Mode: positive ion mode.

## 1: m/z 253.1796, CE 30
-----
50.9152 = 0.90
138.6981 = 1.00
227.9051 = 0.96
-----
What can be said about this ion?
Composition C15H25O3+; not identified further. A better scan would help confirm this. Some main peaks are unassigned, so the spectrum may be mixed. The spectrum may be mixed. Observed at 1688 s.

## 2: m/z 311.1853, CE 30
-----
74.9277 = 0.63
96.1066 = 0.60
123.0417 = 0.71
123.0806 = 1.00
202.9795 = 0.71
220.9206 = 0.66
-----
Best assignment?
Best ion formula, uncertain: C17H27O5+. Another ion of the same compound would help confirm this. Some main peaks are unassigned, so the spectrum may be mixed. The spectrum may be mixed. Observed at 1688 s.

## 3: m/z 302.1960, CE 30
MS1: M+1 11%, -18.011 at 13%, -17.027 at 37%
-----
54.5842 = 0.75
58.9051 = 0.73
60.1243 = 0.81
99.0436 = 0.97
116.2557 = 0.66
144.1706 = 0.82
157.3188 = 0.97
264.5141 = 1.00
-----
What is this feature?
Best ion formula, uncertain: C15H28NO5+. Some main peaks are unassigned, so the spectrum may be mixed. Observed at 1689 s.

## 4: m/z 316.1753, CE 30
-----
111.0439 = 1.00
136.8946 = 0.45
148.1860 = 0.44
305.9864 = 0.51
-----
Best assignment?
Best ion formula, uncertain: C15H26NO6+. Some main peaks are unassigned, so the spectrum may be mixed. The spectrum may be mixed. Observed at 1689 s.

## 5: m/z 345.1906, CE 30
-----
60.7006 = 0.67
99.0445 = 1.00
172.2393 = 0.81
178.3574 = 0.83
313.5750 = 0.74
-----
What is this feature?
Best ion formula, uncertain: C17H29O7+. Another ion of the same compound would help confirm this. Some main peaks are unassigned, so the spectrum may be mixed. The spectrum may be mixed. Observed at 1689 s.

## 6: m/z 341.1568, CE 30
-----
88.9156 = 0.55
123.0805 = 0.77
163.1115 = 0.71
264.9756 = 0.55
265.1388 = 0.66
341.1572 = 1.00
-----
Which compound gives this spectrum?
Best ion formula, uncertain: C15H26NaO7+. Another ion of the same compound would help confirm this. The spectrum may be mixed. Observed at 1689 s.

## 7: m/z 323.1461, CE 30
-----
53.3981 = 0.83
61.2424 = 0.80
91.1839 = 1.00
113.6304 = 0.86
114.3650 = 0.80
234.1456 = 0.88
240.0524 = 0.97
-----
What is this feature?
Best ion formula, uncertain: C15H24NaO6+. Another ion of the same compound would help confirm this. Some main peaks are unassigned, so the spectrum may be mixed. The spectrum may be mixed. Observed at 1690 s.

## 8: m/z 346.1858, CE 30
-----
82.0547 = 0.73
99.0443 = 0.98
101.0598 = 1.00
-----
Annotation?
Best ion formula, uncertain: C16H28NO7+. Estimated probability 0.71. The spectrum may be mixed. Observed at 1690 s.
Assigned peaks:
  m/z 101.0598 C5H9O2+
  m/z 99.0443 C5H7O2+
Possible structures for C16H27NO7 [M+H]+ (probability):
  0.09 C=CC(=O)OCCOCCNC(=O)OCCOC(=O)C(C)C(C)C
  0.03 CCC(=O)OCCN(CCOC(=O)CC)C(=O)C(C)OC(=O)CC
  0.88 other

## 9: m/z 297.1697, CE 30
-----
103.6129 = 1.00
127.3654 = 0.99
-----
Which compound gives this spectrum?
Best ion formula, uncertain: C16H25O5+. Another ion of the same compound would help confirm this. Some main peaks are unassigned, so the spectrum may be mixed. The spectrum may be mixed. Observed at 1690 s.

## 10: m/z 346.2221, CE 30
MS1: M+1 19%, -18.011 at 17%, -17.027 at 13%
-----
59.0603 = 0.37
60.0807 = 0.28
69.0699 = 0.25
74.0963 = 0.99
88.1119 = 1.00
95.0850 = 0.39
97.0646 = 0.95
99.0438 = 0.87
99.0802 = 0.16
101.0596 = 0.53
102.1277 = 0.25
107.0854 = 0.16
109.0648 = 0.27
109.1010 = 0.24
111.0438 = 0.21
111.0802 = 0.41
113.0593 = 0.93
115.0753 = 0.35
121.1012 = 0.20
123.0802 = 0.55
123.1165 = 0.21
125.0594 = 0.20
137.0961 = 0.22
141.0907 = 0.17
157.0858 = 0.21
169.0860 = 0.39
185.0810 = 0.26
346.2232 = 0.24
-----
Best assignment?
Best ion formula, uncertain: C17H32NO6+. A better scan would help confirm this. Estimated probability 0.88. Observed at 1690 s.
Assigned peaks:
  m/z 346.2232 C17H32NO6+ precursor
  m/z 185.0810 C9H13O4+
  m/z 169.0860 C9H13O3+
  m/z 157.0858 C8H13O3+
  m/z 141.0907 C8H13O2+
  m/z 137.0961 C9H13O+
  m/z 125.0594 C7H9O2+
  m/z 123.1165 C9H15+
  m/z 123.0802 C8H11O+
  m/z 121.1012 C9H13+
  m/z 115.0753 C6H11O2+
  m/z 113.0593 C6H9O2+
  m/z 111.0802 C7H11O+
  m/z 111.0438 C6H7O2+
  m/z 109.1010 C8H13+
  m/z 109.0648 C7H9O+
  m/z 107.0854 C8H11+
  m/z 102.1277 C6H16N+
  m/z 101.0596 C5H9O2+
  m/z 99.0802 C6H11O+
  m/z 99.0438 C5H7O2+
  m/z 97.0646 C6H9O+
  m/z 95.0850 C7H11+
  m/z 88.1119 C5H14N+
  m/z 74.0963 C4H12N+
  m/z 69.0699 C5H9+
  m/z 60.0807 C3H10N+

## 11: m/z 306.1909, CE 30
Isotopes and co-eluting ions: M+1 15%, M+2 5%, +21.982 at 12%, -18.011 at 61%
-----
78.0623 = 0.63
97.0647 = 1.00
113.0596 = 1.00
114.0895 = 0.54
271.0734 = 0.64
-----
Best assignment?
Best ion formula, uncertain: C14H28NO6+. Estimated probability 0.71. Observed at 1690 s.
Assigned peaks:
  m/z 113.0596 C6H9O2+
  m/z 97.0647 C6H9O+

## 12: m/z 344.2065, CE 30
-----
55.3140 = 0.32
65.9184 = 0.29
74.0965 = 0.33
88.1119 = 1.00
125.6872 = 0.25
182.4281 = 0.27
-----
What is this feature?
Best ion formula, uncertain: C17H30NO6+. Estimated probability 0.89. The spectrum may be mixed. Observed at 1690 s.
Assigned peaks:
  m/z 88.1119 C5H14N+
  m/z 74.0965 C4H12N+

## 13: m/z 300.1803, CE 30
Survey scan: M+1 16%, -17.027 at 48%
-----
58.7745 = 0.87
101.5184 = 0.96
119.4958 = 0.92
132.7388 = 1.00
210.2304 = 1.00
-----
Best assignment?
Best ion formula, uncertain: C15H26NO5+. A better scan would help confirm this. Some main peaks are unassigned, so the spectrum may be mixed. Observed at 1690 s.

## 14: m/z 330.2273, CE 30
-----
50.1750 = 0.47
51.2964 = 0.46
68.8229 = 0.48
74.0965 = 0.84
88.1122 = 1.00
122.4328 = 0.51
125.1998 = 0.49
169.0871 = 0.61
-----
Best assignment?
Composition C17H32NO5+; not identified further. A better scan would help confirm this. The spectrum may be mixed. Observed at 1690 s.

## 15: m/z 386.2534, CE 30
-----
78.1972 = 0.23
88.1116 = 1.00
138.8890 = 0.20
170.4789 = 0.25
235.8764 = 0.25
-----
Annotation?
Best ion formula, uncertain: C20H36NO6+. Estimated probability 0.64. The spectrum may be mixed. Observed at 1691 s.

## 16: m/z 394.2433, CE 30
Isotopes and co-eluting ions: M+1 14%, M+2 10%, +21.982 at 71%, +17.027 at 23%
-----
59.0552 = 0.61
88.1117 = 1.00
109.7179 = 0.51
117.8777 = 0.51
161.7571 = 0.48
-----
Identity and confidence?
Best ion formula, uncertain: C18H36NO8+. Another ion of the same compound would help confirm this. Some main peaks are unassigned, so the spectrum may be mixed. Observed at 1691 s.

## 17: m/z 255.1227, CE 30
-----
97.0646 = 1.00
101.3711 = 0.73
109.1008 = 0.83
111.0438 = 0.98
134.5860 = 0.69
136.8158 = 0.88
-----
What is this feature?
Best ion formula, uncertain: C13H19O5+. A better scan would help confirm this. Estimated probability 0.86. The spectrum may be mixed. Observed at 1691 s.
Assigned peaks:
  m/z 111.0438 C6H7O2+
  m/z 109.1008 C8H13+
  m/z 97.0646 C6H9O+

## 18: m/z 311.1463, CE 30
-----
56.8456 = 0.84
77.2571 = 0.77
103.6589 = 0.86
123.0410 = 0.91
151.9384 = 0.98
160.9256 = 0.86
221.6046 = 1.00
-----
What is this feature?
Best ion formula, uncertain: C14H24NaO6+. Another ion of the same compound would help confirm this. Some main peaks are unassigned, so the spectrum may be mixed. The spectrum may be mixed. Observed at 1691 s.

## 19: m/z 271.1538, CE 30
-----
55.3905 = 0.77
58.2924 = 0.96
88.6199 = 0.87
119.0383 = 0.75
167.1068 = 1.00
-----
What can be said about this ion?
Best ion formula, uncertain: C14H23O5+. Another ion of the same compound would help confirm this. Some main peaks are unassigned, so the spectrum may be mixed. The spectrum may be mixed. Observed at 1691 s.

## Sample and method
Source: Caenorhabditis elegans
Mass spectrometer: Thermo Orbitrap ID-X Tribrid
Sample metadata: material: whole worms (day 1 adults); method: positive mode lipidomics, C18; time: day 1 adult; medium: NGM plates with OP50, 51 mM NaCl; genotype: wild type; chromatography: Reversed phase; Thermo Accucore Vanquish C18+ UHPLC (100 x 2.1mm, 1.5um)
Study: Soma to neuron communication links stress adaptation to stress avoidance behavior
